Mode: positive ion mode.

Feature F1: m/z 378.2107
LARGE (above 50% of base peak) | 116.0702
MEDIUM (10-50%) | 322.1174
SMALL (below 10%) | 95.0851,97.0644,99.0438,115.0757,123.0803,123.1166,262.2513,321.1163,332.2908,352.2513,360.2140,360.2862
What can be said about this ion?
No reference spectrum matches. Formula candidates: C17H32NO8+ (score 0.45, explains 49%). By mass alone: 123.0803 C8H11O+, 116.0702 C5H10NO2+, 99.0438 C5H7O2+, 97.0644 C6H9O+, 95.0851 C7H11+. Elutes at 5.6 min.

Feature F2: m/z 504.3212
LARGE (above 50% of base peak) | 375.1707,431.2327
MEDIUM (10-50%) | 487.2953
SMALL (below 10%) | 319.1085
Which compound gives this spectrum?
Ion formula probably C29H47NO4P+. Confidence 0.59. Elutes at 5.6 min.
Annotated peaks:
- 487.2953: C29H44O4P+ (loss of NH3)
- 431.2327: C25H36O4P+ (loss of C4H11N)
- 375.1707: C21H28O4P+
- 319.1085: C17H20O4P+
Candidates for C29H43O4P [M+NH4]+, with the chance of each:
- CC(C)(C)c1cc2c(c(C(C)(C)C)c1)OP(=O)(O)Oc1c(cc(C(C)(C)C)cc1C(C)(C)C)C2 47%
- not listed 53%

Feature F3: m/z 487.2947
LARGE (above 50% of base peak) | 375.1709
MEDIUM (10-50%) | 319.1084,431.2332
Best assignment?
[M+H]+ of C29H43O4P; best candidate, uncertain: CC(C)(C)c1cc2c(c(C(C)(C)C)c1)OP(=O)(O)Oc1c(cc(C(C)(C)C)cc1C(C)(C)C)C2. Likely class: Organic phosphoric acids and derivatives. Confidence 0.54. Elutes at 5.6 min.
Annotated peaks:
- 431.2332: C25H36O4P+ (loss of C4H8)
- 375.1709: C21H28O4P+
- 319.1084: C17H20O4P+
Candidates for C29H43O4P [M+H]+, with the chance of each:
- CC(C)(C)c1cc2c(c(C(C)(C)C)c1)OP(=O)(O)Oc1c(cc(C(C)(C)C)cc1C(C)(C)C)C2 54%
- CC(C)(C)c1ccc2c(C(C)(C)C)c1Cc1c(C(C)(C)C)ccc(c1C(C)(C)C)OP(=O)(O)O2 4%
- COP1(=O)Oc2c(cc(C(C)(C)C)cc2C(C)(C)C)-c2cc(C(C)(C)C)cc(C(C)(C)C)c2O1 4%
- CC(C)(C)c1cc2c(c(C(C)(C)C)c1)Cc1c(cc(C(C)(C)C)cc1C(C)(C)C)OP(=O)(O)O2 4%
- not listed 34%

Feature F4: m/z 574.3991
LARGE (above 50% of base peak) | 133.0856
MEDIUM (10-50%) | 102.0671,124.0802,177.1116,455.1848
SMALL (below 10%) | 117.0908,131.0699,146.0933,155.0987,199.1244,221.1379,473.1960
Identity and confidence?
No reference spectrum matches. No confident formula. By mass alone: 133.0856 C6H13O3+, 131.0699 C6H11O3+, 117.0908 C6H13O2+. Possible markers: 133.0856 (polyethylene glycol unit). Elutes at 5.7 min.

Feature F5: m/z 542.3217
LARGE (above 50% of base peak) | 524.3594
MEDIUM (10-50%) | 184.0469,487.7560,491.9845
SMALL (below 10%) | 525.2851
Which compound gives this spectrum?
Ion formula C28H49NO7P+; adduct and structure open. A better scan would help confirm this. Much of the strong signal is not assigned to this ion. Elutes at 5.7 min.

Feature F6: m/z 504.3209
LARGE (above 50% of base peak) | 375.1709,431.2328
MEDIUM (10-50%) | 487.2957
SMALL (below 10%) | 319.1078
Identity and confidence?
Ion formula probably C29H47NO4P+. Confidence 0.59. Elutes at 5.8 min.
Annotated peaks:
- 487.2957: C29H44O4P+ (loss of NH3)
- 431.2328: C25H36O4P+ (loss of C4H11N)
- 375.1709: C21H28O4P+
- 319.1078: C17H20O4P+
Candidates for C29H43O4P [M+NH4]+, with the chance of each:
- CC(C)(C)c1cc2c(c(C(C)(C)C)c1)OP(=O)(O)Oc1c(cc(C(C)(C)C)cc1C(C)(C)C)C2 47%
- not listed 53%

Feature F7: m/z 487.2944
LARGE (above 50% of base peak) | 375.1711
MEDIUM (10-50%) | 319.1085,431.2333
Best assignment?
[M+H]+ of C29H43O4P; best candidate, uncertain: CC(C)(C)c1cc2c(c(C(C)(C)C)c1)OP(=O)(O)Oc1c(cc(C(C)(C)C)cc1C(C)(C)C)C2. Confidence 0.54. Elutes at 5.8 min.
Annotated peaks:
- 431.2333: C25H36O4P+ (loss of C4H8)
- 375.1711: C21H28O4P+
- 319.1085: C17H20O4P+
Candidates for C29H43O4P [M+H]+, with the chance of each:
- CC(C)(C)c1cc2c(c(C(C)(C)C)c1)OP(=O)(O)Oc1c(cc(C(C)(C)C)cc1C(C)(C)C)C2 54%
- CC(C)(C)c1ccc2c(C(C)(C)C)c1Cc1c(C(C)(C)C)ccc(c1C(C)(C)C)OP(=O)(O)O2 4%
- COP1(=O)Oc2c(cc(C(C)(C)C)cc2C(C)(C)C)-c2cc(C(C)(C)C)cc(C(C)(C)C)c2O1 4%
- CC(C)(C)c1cc2c(c(C(C)(C)C)c1)Cc1c(cc(C(C)(C)C)cc1C(C)(C)C)OP(=O)(O)O2 4%
- not listed 34%

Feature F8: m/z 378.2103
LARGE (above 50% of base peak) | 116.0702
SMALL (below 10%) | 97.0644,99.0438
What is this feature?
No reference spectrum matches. Formula candidates: C17H32NO8+ (score 0.65, explains 63%). Assuming C17H32NO8+: main product ions: 99.0438 C5H7O2+, 97.0644 C6H9O+. Elutes at 5.8 min.

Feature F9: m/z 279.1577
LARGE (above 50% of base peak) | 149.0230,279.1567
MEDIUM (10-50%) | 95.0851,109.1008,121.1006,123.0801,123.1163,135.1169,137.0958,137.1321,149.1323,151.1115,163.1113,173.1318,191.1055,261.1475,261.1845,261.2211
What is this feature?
Ion C16H23O4+, likely [M+H]+ of C16H22O4; structure open. Likely class: Benzene and substituted derivatives. Confidence 0.90. Elutes at 5.9 min.
Annotated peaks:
- 279.1567: precursor
- 261.1475: C16H21O3+ (loss of H2O)
- 191.1055: C12H15O2+ (loss of C4H8O2)
- 173.1318: C13H17+
- 163.1113: C11H15O+
- 151.1115: C10H15O+
- 149.1323: C11H17+
- 149.0230: C8H5O3+
- 137.1321: C10H17+
- 137.0958: C9H13O+
- 135.1169: C10H15+
- 123.1163: C9H15+
- 123.0801: C8H11O+
- 121.1006: C9H13+
- 109.1008: C8H13+
- 95.0851: C7H11+
Candidates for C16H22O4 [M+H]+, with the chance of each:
- Dibutyl phthalate, CCCCOC(=O)c1ccccc1C(=O)OCCCC 30%
- Diisobutyl phthalate, CC(C)COC(=O)c1ccccc1C(=O)OCC(C)C 7%
- MEHP, CCCCC(CC)COC(=O)c1ccccc1C(=O)O 6%
- Octyl hydrogen phthalate, CCCCCCCCOC(=O)c1ccccc1C(=O)O 5%
- not listed 52%

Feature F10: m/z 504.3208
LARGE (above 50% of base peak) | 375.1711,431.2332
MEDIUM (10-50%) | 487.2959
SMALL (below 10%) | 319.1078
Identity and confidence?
Ion formula probably C29H47NO4P+. Confidence 0.59. Elutes at 5.9 min.
Annotated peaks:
- 487.2959: C29H44O4P+ (loss of NH3)
- 431.2332: C25H36O4P+ (loss of C4H11N)
- 375.1711: C21H28O4P+
- 319.1078: C17H20O4P+
Candidates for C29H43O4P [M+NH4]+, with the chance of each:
- CC(C)(C)c1cc2c(c(C(C)(C)C)c1)OP(=O)(O)Oc1c(cc(C(C)(C)C)cc1C(C)(C)C)C2 47%
- not listed 53%

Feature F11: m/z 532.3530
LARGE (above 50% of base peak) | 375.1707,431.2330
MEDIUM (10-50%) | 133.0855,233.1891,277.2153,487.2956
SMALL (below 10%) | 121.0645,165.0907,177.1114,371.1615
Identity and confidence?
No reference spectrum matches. No confident formula. Losses from the precursor: C2H7N to 487.2956. By mass alone: 165.0907 C10H13O2+, 133.0855 C6H13O3+, 121.0645 C8H9O+. Possible markers: 133.0855 (polyethylene glycol unit). Elutes at 6.0 min.

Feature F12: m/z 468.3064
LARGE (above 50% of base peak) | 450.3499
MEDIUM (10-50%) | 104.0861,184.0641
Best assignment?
Ion formula C22H47NO7P+; adduct and structure open. A better scan would help confirm this. Much of the strong signal is not assigned to this ion. Elutes at 6.1 min.

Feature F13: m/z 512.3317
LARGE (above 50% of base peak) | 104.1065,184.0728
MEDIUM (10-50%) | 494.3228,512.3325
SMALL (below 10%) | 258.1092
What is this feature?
Tentatively the lipid LPC 16:0;O (C24H50NO8P, [M+H]+). Confidence 0.99. Elutes at 6.6 min.
Annotated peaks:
- 512.3325: precursor
- 494.3228: C24H49NO7P+ (loss of H2O)
- 258.1092: C8H21NO6P+
- 184.0728: C5H15NO4P+
- 104.1065: C5H14NO+

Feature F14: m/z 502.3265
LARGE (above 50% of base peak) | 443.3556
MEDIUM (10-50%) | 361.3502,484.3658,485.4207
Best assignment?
Ion formula probably C26H49NO6P+. A better scan would help confirm this. Elutes at 6.8 min.

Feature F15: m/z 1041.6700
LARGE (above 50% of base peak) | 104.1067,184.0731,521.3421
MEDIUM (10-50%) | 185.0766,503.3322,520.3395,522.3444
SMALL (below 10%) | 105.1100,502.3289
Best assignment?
Ion formula probably C52H101N2O14P2+. What was isolated is the M+2 isotope of that ion. Confidence 0.70. Elutes at 6.8 min.

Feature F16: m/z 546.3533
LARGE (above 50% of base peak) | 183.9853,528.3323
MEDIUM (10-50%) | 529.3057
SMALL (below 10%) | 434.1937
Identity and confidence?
Ion formula C28H53NO7P+; adduct and structure open. A better scan would help confirm this. Much of the strong signal is not assigned to this ion. Elutes at 6.9 min.

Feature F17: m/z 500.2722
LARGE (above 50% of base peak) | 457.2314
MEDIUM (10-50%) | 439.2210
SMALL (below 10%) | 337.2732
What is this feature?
Tentatively the lipid LPE 18:2 (C23H44NO7P, [M+Na]+). Confidence 0.53. Elutes at 6.9 min.
Annotated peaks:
- 457.2314: C21H39NaO7P+ (loss of C2H5N)
- 439.2210: C21H37NaO6P+ (loss of C2H7NO)
- 337.2732: C21H37O3+

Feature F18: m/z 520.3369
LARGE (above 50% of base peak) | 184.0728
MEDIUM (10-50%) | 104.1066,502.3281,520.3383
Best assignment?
Ion C26H51NO7P+, likely [M+H]+ of C26H50NO7P; structure open. Likely class: Glycerophospholipids. Confidence 0.97. Elutes at 7.0 min.
Annotated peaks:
- 520.3383: precursor
- 502.3281: C26H49NO6P+ (loss of H2O)
- 184.0728: C5H15NO4P+
- 104.1066: C5H14NO+

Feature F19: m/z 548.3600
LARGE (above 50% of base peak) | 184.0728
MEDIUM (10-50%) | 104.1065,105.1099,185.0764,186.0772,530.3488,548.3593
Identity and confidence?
Tentatively the lipid LPC 20:3 (C28H52NO7P, [M+H]+). What was isolated is the M+2 isotope of that ion. Confidence 0.56. Elutes at 7.2 min.

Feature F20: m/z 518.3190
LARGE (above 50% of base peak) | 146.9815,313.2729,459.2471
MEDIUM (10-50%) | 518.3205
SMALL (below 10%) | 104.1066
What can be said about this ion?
Tentatively the lipid LPC 16:0 (C24H50NO7P, [M+Na]+). Confidence 0.64. Elutes at 7.2 min.
Annotated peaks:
- 518.3205: precursor
- 459.2471: C21H41NaO7P+ (loss of C3H9N)
- 313.2729: C19H37O3+
- 146.9815: C2H5NaO4P+
- 104.1066: C5H14NO+

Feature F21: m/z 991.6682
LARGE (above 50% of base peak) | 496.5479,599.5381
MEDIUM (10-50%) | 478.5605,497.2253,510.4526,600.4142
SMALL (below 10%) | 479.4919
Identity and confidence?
Ion formula C48H101N2O14P2+; adduct and structure open. A better scan would help confirm this. Elutes at 7.3 min.

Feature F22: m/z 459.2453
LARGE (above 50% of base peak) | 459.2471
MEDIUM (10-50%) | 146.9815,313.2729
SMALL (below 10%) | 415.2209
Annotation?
[M+Na]+ of C21H41O7P; a weak lead is C=COP(=O)(O)OCC(O)COC(=O)CCCCCCCCCCCCCCC or something close to it. Likely class: Glycerophospholipids. Confidence 0.51. Elutes at 7.4 min.
Annotated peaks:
- 459.2471: precursor
- 415.2209: C19H37NaO6P+ (loss of C2H4O)
- 313.2729: C19H37O3+
- 146.9815: C2H5NaO4P+
Candidates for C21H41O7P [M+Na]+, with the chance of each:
- C=COP(=O)(O)OCC(O)COC(=O)CCCCCCCCCCCCCCC 25%
- CCCCCCCCCCCCCCCC(=O)OCC(O)COP1(=O)OCCO1 (in silico) 10%
- not listed 65%

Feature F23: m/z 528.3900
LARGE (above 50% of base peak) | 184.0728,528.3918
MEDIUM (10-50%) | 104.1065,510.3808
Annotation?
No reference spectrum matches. No confident formula. Losses from the precursor: H2O to 510.3808. By mass alone: 104.1065 C5H14NO+. Possible markers: 104.1065 (choline). Elutes at 7.6 min.

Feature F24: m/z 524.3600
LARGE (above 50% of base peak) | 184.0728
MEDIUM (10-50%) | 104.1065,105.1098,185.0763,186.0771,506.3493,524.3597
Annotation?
Ion formula probably C26H53NO7P+. What was isolated is the M+2 isotope of that ion. Confidence 0.83. Elutes at 7.6 min.

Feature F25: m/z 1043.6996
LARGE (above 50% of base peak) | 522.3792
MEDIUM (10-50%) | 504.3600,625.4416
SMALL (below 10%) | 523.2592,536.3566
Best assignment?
Ion formula C52H105N2O14P2+; adduct and structure open. A better scan would help confirm this. Much of the strong signal is not assigned to this ion. Elutes at 7.6 min.

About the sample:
MS platform: LTQ Velos ETD
Method: LC-MS/MS lipidomics, positive mode
Run type: pooled QC
Title: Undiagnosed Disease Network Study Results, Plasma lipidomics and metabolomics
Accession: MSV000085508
